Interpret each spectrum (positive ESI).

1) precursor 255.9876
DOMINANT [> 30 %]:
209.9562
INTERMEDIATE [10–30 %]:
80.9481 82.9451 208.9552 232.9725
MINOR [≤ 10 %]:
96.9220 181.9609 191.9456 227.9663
Reads as inorganic or metal-containing ion. Estimated probability 0.80. RT = 38 s

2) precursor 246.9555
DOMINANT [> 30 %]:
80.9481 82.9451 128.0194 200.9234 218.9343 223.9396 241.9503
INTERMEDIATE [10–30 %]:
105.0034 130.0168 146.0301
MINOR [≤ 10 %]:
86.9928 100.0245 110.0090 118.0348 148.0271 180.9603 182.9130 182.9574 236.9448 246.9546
Reads as inorganic or metal-containing ion. Estimated probability 0.80. RT = 39 s

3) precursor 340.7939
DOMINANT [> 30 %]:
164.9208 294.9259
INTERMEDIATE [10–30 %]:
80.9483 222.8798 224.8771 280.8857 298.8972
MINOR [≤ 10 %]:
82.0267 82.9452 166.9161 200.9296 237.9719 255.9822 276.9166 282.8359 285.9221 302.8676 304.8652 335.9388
Reads as inorganic or metal-containing ion. Estimated probability 0.80. RT = 45 s

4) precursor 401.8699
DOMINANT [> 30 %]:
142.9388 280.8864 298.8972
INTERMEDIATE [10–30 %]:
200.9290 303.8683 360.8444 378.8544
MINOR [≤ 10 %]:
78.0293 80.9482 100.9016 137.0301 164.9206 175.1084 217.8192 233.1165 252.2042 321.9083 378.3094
Reads as inorganic or metal-containing ion. Estimated probability 0.80. RT = 49 s

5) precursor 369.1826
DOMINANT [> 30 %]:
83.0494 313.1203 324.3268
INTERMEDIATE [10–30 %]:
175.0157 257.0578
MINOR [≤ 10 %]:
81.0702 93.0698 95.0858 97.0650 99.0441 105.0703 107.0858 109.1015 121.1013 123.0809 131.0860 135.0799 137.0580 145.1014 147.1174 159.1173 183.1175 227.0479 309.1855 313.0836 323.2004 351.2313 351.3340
Ion formula probably C19H30O5P+. Estimated probability 0.67. RT = 608 s.
Candidates for C19H29O5P [M+H]+, with the chance of each: CC(C)(C)c1ccc(OP2(=O)OCC3(COC3)CO2)c(C(C)(C)C)c1 (in silico), p=0.14; none of these, p=0.86
Fragment ions: 313.1203 C15H22O5P+ loss of C4H8; 257.0578 C11H14O5P+; 227.0479 C10H12O4P+; 175.0157 C6H8O4P+; 159.1173 C12H15+; 147.1174 C11H15+; 145.1014 C11H13+; 135.0799 C9H11O+; 123.0809 C8H11O+; 121.1013 C9H13+; 109.1015 C8H13+; 107.0858 C8H11+; 97.0650 C6H9O+; 95.0858 C7H11+; 83.0494 C5H7O+; 81.0702 C6H9+

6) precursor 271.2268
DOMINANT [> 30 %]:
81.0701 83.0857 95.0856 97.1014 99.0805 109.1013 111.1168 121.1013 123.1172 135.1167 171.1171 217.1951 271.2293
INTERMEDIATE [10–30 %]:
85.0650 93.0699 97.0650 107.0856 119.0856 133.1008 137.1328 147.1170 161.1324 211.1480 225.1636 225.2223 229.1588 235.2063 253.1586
Losses from the precursor: 2 H2O to 235.2063, CH2O2 to 225.2223, 3 H2O to 217.1951. Small ions: 137.1328 C10H17+, 123.1172 C9H15+, 111.1168 C8H15+, 109.1013 C8H13+, 99.0805 C6H11O+, 97.1014 C7H13+, 97.0650 C6H9O+, 95.0856 C7H11+, 85.0650 C5H9O+, 83.0857 C6H11+, 81.0701 C6H9+. Formula: undetermined. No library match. RT = 621 s

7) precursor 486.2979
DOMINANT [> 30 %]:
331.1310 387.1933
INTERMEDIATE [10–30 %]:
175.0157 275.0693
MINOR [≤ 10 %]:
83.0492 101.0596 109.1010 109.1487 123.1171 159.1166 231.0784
Ranked ion formulas (unconfirmed): C25H45NO6P+ 0.70. If right, neutral C25H44NO6P, [M+H]+. If C25H45NO6P+: main product ions: 387.1933 C19H32O6P+, 331.1310 C15H24O6P+, 175.0157 C6H8O4P+, 159.1166 C12H15+, 123.1171 C9H15+, 109.1010 C8H13+, 83.0492 C5H7O+. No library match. RT = 635 s

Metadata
Source given for the study: environmental samples
Acquired on: Q Exactive
Material: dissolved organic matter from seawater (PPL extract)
Extract: solid phase extraction (PPL), methanol
Method: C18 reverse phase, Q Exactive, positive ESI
Study: Lab ETNP 2017 and 2018
Tags: DOM, marine metabolomes
